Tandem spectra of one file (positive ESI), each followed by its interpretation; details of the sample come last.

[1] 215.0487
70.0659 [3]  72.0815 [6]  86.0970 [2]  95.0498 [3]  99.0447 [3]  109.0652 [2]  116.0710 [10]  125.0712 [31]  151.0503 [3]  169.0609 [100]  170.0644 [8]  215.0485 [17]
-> Best ion formula, uncertain: C8H11N2O3S+. Confidence 0.80. RT 0.5 min.
Peak formulas, by exact mass: 116.0710: C5H10NO2+; 125.0712: C6H9N2O+; 169.0609: C7H9N2O3+; 215.0485: precursor

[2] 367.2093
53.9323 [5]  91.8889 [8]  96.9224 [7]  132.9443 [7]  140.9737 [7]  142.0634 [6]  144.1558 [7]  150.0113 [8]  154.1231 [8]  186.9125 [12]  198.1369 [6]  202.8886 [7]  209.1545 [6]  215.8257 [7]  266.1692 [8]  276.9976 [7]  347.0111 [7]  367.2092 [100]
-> Composition C18H32NaO6+; not identified further. Another ion of the same compound would help confirm this. RT 4.0 min.

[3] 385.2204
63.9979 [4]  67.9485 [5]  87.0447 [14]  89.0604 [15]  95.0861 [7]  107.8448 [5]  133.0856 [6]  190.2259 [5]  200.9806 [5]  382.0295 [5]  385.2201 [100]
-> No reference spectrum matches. Formula: undetermined. By mass alone: 95.0861 C7H11+, 89.0604 C4H9O2+, 87.0447 C4H7O2+. Often a marker: 89.0604 (polyethylene glycol unit); isomers are possible. RT 2.9 min.

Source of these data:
Source: Homo sapiens
MS platform: Q Exactive
Study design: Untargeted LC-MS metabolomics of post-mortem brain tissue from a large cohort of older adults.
This injection: material: brain tissue
Study: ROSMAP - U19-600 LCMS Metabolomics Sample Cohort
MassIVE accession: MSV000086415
